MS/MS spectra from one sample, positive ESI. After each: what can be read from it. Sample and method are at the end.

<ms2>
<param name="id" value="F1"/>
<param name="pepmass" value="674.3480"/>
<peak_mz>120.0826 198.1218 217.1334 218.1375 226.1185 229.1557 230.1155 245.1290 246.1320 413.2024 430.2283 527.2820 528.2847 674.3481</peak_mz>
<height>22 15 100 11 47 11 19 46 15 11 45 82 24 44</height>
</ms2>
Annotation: Assigned ions: 245.1290 C14H17N2O2+, 229.1557 C11H21N2O3+, 226.1185 C10H16N3O3+, 217.1334 C13H17N2O+, 120.0826 C8H10N+. [M+H]+ of C32H47N7O9; probably CC(C)C(NC(=O)C(CO)NC(=O)C(CCC(N)=O)NC(=O)C1CCCN1C(=O)C1CCCN1C(=O)C(N)Cc1ccccc1)C(=O)O or a near isomer. Likely class: Polypeptides. (p = 0.72). Observed at 201 s.
Candidates for C32H47N7O9 [M+H]+, with the chance of each: CC(C)C(NC(=O)C(CO)NC(=O)C(CCC(N)=O)NC(=O)C1CCCN1C(=O)C1CCCN1C(=O)C(N)Cc1ccccc1)C(=O)O 72%; something else 28%

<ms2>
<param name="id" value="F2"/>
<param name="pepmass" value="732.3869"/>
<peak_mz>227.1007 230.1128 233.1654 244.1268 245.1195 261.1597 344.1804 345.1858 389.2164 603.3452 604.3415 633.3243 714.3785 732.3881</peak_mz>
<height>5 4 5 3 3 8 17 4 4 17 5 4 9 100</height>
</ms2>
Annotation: Precursor loses H2O to 714.3785, C5H7NO3 to 603.3452. Likely formula C35H53N7O10 ([M+H]+, ion C35H54N7O10+). This scan alone may not settle the call. (p = 0.81). Observed at 203 s.

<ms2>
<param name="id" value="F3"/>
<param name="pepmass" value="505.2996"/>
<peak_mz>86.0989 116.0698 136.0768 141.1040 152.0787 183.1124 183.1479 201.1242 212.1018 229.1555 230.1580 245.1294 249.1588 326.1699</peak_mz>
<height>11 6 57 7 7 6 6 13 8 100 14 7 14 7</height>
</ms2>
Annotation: Tentatively CCC(C)C(NC(=O)C1CCCN1C(=O)C(NC(=O)C(N)Cc1ccc(O)cc1)C(C)CC)C(=O)O or a related isomer (C26H40N4O6, [M+H]+). This scan alone may not settle the call. (p = 0.52). Observed at 209 s.
Candidates for C26H40N4O6 [M+H]+, with the chance of each: CCC(C)C(NC(=O)C1CCCN1C(=O)C(NC(=O)C(N)Cc1ccc(O)cc1)C(C)CC)C(=O)O 31%; CCC(C)C(NC(=O)C1CCCN1C(=O)C(CC(C)C)NC(=O)C(N)Cc1ccc(O)cc1)C(=O)O (in silico) 3%; something else 66%

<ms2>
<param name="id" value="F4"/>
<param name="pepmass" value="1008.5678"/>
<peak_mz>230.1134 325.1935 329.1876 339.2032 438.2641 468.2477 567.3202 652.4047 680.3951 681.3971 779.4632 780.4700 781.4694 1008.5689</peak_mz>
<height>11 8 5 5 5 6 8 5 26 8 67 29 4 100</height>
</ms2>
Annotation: Tentatively CCC(C)C(NC(=O)C(CCC(=O)O)NC(=O)C(CC(C)C)NC(=O)C(CCC(N)=O)NC(=O)C1CCCN1C(=O)C(N)C(C)C)C(=O)NC(C(=O)N1CCCC1C(=O)NC(CC(N)=O)C(=O)O)C(C)C or a related isomer (C46H77N11O14, [M+H]+). (p = 0.52). Observed at 213 s.
Candidates for C46H77N11O14 [M+H]+, with the chance of each: CCC(C)C(NC(=O)C(CCC(=O)O)NC(=O)C(CC(C)C)NC(=O)C(CCC(N)=O)NC(=O)C1CCCN1C(=O)C(N)C(C)C)C(=O)NC(C(=O)N1CCCC1C(=O)NC(CC(N)=O)C(=O)O)C(C)C 41%; something else 59%

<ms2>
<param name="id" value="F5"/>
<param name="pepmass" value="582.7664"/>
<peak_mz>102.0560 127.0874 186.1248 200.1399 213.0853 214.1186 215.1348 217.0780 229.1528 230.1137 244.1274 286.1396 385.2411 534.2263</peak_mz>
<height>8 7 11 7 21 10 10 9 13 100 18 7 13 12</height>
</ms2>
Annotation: Fragments with one fitting formula: 102.0560 C4H8NO2+. Observed at 202 s.

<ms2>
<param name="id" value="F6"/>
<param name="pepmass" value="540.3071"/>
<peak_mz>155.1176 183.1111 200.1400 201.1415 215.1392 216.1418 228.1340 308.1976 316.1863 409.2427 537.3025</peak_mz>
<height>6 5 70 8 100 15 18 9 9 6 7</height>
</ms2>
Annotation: Formula candidates: C27H46N3O6S+, score 0.13. Observed at 207 s.

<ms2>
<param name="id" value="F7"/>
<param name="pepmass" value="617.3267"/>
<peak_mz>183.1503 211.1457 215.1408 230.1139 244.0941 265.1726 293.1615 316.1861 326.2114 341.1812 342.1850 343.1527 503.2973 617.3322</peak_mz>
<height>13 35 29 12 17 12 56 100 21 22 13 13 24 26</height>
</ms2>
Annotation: Likely formula C30H44N6O8 ([M+H]+, ion C30H45N6O8+). This scan alone may not settle the call. (p = 0.86). Observed at 209 s.
Candidates for C30H44N6O8 [M+H]+, with the chance of each: CCC(C)C(NC(=O)C1CCCN1C(=O)C(Cc1ccccc1)NC(=O)C1CCCN1C(=O)CN)C(=O)NC(CO)C(=O)O (in silico) 7%; CC(C)CC(NC(=O)C1CCCN1C(=O)C(Cc1ccccc1)NC(=O)C1CCCN1C(=O)CN)C(=O)NC(CO)C(=O)O (in silico) 3%; something else 90%

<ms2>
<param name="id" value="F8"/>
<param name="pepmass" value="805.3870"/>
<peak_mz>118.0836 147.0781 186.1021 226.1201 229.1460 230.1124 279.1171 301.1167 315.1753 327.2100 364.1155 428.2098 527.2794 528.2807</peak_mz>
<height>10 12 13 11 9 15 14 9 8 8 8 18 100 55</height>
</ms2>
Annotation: Likely formula C37H56N8O10S ([M+H]+, ion C37H57N8O10S+). This scan alone may not settle the call. (p = 0.79). Observed at 210 s.
Candidates for C37H56N8O10S [M+H]+, with the chance of each: CSCCC(N)C(=O)NC(Cc1ccccc1)C(=O)N1CCCC1C(=O)N1CCCC1C(=O)NC(CCC(N)=O)C(=O)NC(CO)C(=O)NC(C(=O)O)C(C)C (in silico) 15%; something else 85%

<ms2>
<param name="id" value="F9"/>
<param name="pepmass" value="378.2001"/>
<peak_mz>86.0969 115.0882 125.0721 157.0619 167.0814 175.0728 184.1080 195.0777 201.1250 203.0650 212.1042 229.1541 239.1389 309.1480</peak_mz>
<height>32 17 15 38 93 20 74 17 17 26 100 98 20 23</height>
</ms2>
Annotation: Reads as magnesium adduct ion (MgC18H30N2O5+). (p = 0.60). Observed at 199 s.

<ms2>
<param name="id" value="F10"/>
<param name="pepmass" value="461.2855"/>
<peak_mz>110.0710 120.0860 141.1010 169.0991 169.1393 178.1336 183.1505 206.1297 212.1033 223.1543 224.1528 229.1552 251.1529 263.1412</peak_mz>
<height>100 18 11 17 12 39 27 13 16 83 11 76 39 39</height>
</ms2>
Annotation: Not annotated. Observed at 194 s.

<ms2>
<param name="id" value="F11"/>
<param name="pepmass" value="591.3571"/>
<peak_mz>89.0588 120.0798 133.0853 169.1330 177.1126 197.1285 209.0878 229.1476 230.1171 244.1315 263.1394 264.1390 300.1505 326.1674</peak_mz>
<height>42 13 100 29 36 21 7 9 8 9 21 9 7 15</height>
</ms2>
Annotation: Fragments with one fitting formula: 89.0588 C4H9O2+. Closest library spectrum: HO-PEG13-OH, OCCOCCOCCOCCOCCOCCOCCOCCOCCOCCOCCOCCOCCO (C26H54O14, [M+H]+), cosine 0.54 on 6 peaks; too weak to name it. Observed at 199 s.

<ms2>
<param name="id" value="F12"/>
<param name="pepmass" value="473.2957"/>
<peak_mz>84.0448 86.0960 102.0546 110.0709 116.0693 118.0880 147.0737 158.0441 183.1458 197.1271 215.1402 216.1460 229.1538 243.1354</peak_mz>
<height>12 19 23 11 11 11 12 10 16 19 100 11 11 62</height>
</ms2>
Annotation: Assigned ions: 215.1402 C10H19N2O3+, 197.1271 C10H17N2O2+, 102.0546 C4H8NO2+, 86.0960 C5H12N+. Likely formula C22H40N4O7 ([M+H]+, ion C22H41N4O7+). (p = 0.85). Observed at 202 s.

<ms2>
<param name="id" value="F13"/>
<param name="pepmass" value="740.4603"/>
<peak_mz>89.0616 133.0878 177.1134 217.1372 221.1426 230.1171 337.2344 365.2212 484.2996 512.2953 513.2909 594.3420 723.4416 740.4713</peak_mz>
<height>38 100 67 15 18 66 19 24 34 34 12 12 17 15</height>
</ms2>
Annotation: Main product ions: 337.2344 C20H33O4+, 230.1171 C14H16NO2+, 177.1134 C8H17O4+, 89.0616 C4H9O2+. Tentative composition C32H70NO17+. (p = 0.81). Observed at 210 s.

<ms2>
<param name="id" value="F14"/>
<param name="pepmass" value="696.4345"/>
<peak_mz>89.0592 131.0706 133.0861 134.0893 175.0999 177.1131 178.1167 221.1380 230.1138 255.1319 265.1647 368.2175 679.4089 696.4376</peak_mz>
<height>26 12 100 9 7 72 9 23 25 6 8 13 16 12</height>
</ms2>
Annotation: Precursor loses NH3 to 679.4089. Fragment formulas: 177.1131 C8H17O4+, 133.0861 C6H13O3+. [M+NH4]+ of C30H62O16, probably HO-PEG15-OH, OCCOCCOCCOCCOCCOCCOCCOCCOCCOCCOCCOCCOCCOCCOCCO. Likely class: Organooxygen compounds. (p = 0.71). Observed at 207 s.
Candidates for C30H62O16 [M+NH4]+, with the chance of each: HO-PEG15-OH, OCCOCCOCCOCCOCCOCCOCCOCCOCCOCCOCCOCCOCCOCCOCCO 71%; something else 29%

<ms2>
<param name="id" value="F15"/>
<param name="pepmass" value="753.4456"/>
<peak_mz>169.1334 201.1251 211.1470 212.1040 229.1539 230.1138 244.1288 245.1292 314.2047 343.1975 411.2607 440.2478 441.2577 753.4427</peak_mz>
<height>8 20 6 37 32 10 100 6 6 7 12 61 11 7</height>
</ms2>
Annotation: Main product ions: 212.1040 C9H14N3O3+, 169.1334 C9H17N2O+. Likely formula C35H60N8O10 ([M+H]+, ion C35H61N8O10+). (p = 0.79). Observed at 197 s.

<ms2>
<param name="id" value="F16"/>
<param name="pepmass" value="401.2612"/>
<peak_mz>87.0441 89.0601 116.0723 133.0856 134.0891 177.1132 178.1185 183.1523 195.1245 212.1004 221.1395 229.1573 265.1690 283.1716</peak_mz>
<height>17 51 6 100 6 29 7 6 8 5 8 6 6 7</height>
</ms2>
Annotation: Fragments with one fitting formula: 116.0723 C5H10NO2+, 89.0601 C4H9O2+, 87.0441 C4H7O2+. Observed at 213 s.

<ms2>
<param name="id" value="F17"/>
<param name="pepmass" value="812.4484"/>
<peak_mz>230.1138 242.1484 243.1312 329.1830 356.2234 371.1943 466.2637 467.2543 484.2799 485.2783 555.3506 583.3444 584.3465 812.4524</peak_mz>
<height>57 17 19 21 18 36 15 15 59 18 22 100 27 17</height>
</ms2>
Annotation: Likely formula C36H61N9O12 ([M+H]+, ion C36H62N9O12+). (p = 0.73). Observed at 198 s.

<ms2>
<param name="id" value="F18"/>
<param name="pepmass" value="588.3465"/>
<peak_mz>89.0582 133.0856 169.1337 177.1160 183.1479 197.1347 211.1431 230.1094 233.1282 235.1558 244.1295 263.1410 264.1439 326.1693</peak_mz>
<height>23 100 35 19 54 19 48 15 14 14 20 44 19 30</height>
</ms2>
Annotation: Fragments with one fitting formula: 89.0582 C4H9O2+. Observed at 198 s.

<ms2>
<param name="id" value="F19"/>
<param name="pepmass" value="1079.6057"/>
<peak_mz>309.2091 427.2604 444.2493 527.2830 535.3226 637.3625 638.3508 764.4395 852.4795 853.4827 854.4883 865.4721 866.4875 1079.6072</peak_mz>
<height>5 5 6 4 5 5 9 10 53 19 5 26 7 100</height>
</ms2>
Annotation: Tentative composition C49H83N12O15+. This scan alone may not settle the call. (p = 0.72). Observed at 209 s.

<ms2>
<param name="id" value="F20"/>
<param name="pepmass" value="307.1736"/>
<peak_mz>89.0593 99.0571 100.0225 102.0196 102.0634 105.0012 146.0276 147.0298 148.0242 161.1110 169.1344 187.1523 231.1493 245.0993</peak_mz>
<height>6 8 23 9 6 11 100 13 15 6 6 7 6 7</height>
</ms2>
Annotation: Fragments with one fitting formula: 102.0196 C3H4NO3+, 99.0571 C4H7N2O+, 89.0593 C4H9O2+. Observed at 200 s.

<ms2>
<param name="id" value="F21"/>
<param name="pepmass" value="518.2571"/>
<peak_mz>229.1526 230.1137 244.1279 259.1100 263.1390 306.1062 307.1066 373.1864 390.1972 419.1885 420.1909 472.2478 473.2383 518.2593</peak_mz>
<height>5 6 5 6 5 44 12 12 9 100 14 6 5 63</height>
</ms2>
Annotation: Likely formula C23H37N5O7 ([M+Na]+, ion C23H37N5NaO7+). This scan alone may not settle the call. (p = 0.92). Observed at 196 s.

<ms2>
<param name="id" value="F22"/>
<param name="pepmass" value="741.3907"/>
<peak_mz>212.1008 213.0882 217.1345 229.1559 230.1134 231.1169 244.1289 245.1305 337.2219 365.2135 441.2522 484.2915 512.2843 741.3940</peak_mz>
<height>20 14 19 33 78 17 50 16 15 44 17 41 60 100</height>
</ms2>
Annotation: Likely formula C36H52N8O9 ([M+H]+, ion C36H53N8O9+). This scan alone may not settle the call. (p = 0.82). Observed at 201 s.
Candidates for C36H52N8O9 [M+H]+, with the chance of each: CCC(C)C(NC(=O)C1CCCN1C(=O)CNC(=O)C1CCCN1C(=O)C(N)Cc1ccccc1)C(=O)N1CCCC1C(=O)NC(CC(N)=O)C(=O)O 28%; something else 72%

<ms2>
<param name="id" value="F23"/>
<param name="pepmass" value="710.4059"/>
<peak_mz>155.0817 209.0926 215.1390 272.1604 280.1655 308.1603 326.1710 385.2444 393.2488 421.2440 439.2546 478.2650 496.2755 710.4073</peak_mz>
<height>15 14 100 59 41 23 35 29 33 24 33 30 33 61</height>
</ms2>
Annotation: Peaks explained: 280.1655 C14H22N3O3+, 215.1390 C10H19N2O3+, 209.0926 C10H13N2O3+, 155.0817 C7H11N2O2+. Tentatively CC(C)CC(NC(=O)C(NC(=O)C1CCCN1C(=O)C(N)CCC(=O)O)C(C)C)C(=O)NCC(=O)N1CCCC1C(=O)NC(C(=O)O)C(C)C or a related isomer (C33H55N7O10, [M+H]+). Likely class: Polypeptides. (p = 0.66). Observed at 203 s.
Candidates for C33H55N7O10 [M+H]+, with the chance of each: CC(C)CC(NC(=O)C(NC(=O)C1CCCN1C(=O)C(N)CCC(=O)O)C(C)C)C(=O)NCC(=O)N1CCCC1C(=O)NC(C(=O)O)C(C)C 66%; something else 34%

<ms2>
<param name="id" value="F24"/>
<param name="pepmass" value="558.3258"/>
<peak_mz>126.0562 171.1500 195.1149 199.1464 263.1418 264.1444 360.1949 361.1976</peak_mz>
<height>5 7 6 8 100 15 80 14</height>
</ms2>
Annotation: Fragment formulas: 360.1949 C19H26N3O4+, 199.1464 C15H19+, 171.1500 C9H19N2O+. [M+H]+ of C29H43N5O6; probably CC(C)C(N)C(=O)NC(C(=O)N1CCCC1C(=O)N1CCCC1C(=O)NC(Cc1ccccc1)C(=O)O)C(C)C or a near isomer. (p = 0.78). Observed at 210 s.
Candidates for C29H43N5O6 [M+H]+, with the chance of each: CC(C)C(N)C(=O)NC(C(=O)N1CCCC1C(=O)N1CCCC1C(=O)NC(Cc1ccccc1)C(=O)O)C(C)C 78%; something else 22%

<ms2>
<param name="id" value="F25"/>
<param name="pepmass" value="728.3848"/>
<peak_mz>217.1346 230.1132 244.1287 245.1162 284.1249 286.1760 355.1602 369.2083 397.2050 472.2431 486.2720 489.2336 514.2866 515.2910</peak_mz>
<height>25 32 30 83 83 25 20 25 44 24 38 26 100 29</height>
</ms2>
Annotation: Tentative composition C32H54N7O12+. (p = 0.56). Observed at 197 s.

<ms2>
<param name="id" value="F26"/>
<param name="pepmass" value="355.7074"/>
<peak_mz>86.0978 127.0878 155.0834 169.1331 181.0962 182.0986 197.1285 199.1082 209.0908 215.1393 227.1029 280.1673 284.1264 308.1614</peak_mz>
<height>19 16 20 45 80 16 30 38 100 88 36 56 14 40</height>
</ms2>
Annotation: Fragments with one fitting formula: 86.0978 C5H12N+. Observed at 205 s.

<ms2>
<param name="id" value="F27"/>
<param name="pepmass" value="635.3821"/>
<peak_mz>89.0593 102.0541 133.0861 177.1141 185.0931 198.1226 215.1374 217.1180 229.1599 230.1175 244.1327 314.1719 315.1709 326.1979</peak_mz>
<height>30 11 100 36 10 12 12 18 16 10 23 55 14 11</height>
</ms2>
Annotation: Fragments: 315.1709 C23H23O+, 229.1599 C16H21O+, 177.1141 C8H17O4+, 133.0861 C6H13O3+, 89.0593 C4H9O2+. [M+H]+ of C28H58O15, probably HO-PEG14-OH, OCCOCCOCCOCCOCCOCCOCCOCCOCCOCCOCCOCCOCCOCCO. (p = 0.85). Observed at 203 s.
Candidates for C28H58O15 [M+H]+, with the chance of each: HO-PEG14-OH, OCCOCCOCCOCCOCCOCCOCCOCCOCCOCCOCCOCCOCCOCCO 85%; something else 15%

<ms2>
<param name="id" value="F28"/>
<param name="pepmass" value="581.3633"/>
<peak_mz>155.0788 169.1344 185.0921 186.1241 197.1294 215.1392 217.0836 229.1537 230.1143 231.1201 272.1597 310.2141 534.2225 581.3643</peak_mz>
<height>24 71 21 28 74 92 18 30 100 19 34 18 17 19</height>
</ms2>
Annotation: Fragment formulas: 230.1143 C9H16N3O4+, 215.1392 C10H19N2O3+. Tentatively CC(C)CC(NC(=O)C(NC(=O)C1CCCN1)C(C)C)C(=O)NCC(=O)N1CCCC1C(=O)NC(C(=O)O)C(C)C or a related isomer (C28H48N6O7, [M+H]+). (p = 0.50). Observed at 201 s.
Candidates for C28H48N6O7 [M+H]+, with the chance of each: CC(C)CC(NC(=O)C(NC(=O)C1CCCN1)C(C)C)C(=O)NCC(=O)N1CCCC1C(=O)NC(C(=O)O)C(C)C 41%; something else 59%

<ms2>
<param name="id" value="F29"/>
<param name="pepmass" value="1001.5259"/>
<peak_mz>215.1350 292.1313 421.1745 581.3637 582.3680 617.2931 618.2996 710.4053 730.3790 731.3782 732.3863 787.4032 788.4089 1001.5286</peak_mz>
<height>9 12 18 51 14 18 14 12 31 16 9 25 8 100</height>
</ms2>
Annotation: Tentatively CC(C)CC(NC(=O)C(NC(=O)C1CCCN1C(=O)C(CCC(=O)O)NC(=O)C(CCC(N)=O)NC(=O)C(N)Cc1ccc(O)cc1)C(C)C)C(=O)NCC(=O)N1CCCC1C(=O)NC(C(=O)O)C(C)C or a related isomer (C47H72N10O14, [M+H]+). (p = 0.51). Observed at 213 s.
Candidates for C47H72N10O14 [M+H]+, with the chance of each: CC(C)CC(NC(=O)C(NC(=O)C1CCCN1C(=O)C(CCC(=O)O)NC(=O)C(CCC(N)=O)NC(=O)C(N)Cc1ccc(O)cc1)C(C)C)C(=O)NCC(=O)N1CCCC1C(=O)NC(C(=O)O)C(C)C 43%; something else 57%

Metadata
Mass spectrometer: maXis
Time: 24 h
Setting: bioreactor
Dataset: Bile Acid Bioreactor Samples
Repository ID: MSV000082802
